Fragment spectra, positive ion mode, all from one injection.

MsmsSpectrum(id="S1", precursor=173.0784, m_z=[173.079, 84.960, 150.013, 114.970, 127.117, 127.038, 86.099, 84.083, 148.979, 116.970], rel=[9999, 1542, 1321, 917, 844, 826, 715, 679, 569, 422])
The ion is C6H14NaO4+. Another ion of the same compound would help confirm this. It comes off at 0.6 min.

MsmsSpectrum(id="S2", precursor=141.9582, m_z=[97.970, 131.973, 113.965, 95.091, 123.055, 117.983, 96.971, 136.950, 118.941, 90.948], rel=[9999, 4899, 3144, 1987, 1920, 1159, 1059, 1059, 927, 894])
Reads as inorganic or metal-containing ion. Estimated probability 0.80. It comes off at 0.7 min.

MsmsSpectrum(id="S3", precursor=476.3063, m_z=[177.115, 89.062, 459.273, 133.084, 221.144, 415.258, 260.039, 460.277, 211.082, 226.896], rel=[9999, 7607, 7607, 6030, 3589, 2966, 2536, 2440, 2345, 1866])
Ion formula probably C20H46NO11+. It comes off at 0.8 min.

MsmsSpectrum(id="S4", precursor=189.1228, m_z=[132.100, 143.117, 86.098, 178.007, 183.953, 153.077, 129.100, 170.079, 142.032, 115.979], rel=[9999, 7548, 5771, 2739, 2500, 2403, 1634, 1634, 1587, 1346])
The ion is C8H17N2O3+. A better scan would help confirm this. Much of the strong signal is not assigned to this ion. It comes off at 0.8 min.

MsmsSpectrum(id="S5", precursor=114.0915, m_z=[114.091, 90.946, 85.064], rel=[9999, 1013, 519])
Ion formula probably C6H12NO+. It comes off at 0.6 min.

MsmsSpectrum(id="S6", precursor=132.1022, m_z=[86.097, 132.099, 99.004, 113.967, 87.101, 90.948, 103.057, 112.023, 90.054], rel=[9999, 2151, 1442, 898, 780, 756, 615, 615, 567], assignment=["C5H12N+", "", "", "", "", "", "", "", "C3H8NO2+"])
Ion C6H14NO2+, likely [M+H]+ of C6H13NO2; structure open. A better scan would help confirm this. Estimated probability 0.91. It comes off at 0.6 min.
Candidates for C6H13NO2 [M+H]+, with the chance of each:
  15% Isoleucine, CCC(C)C(N)C(=O)O
  5% Leucine, CC(C)CC(N)C(=O)O
  80% other

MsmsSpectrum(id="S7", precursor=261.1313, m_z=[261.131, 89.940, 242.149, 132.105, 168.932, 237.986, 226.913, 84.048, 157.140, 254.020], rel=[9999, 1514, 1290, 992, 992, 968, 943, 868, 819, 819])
The ion is C10H22NaO6+. Another ion of the same compound would help confirm this. It comes off at 0.7 min.

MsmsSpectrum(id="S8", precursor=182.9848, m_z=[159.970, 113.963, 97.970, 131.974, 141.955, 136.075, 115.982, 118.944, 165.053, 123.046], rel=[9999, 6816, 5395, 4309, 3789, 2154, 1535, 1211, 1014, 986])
Reads as inorganic or metal-containing ion. Estimated probability 0.80. It comes off at 0.5 min.

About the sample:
Source: Homo sapiens
MS platform: maXis
Study design: Human fecal swab extracts from a citizen-science cohort were profiled by untargeted LC-MS/MS to explore the stool metabolome. Samples were chosen to contrast antibiotic use history and the number of different plants eaten per week. Swab and solvent blanks were run alongside the samples.
Material: feces (swab extract)
Extract: 90% ethanol
Title: AMG 500 09202016
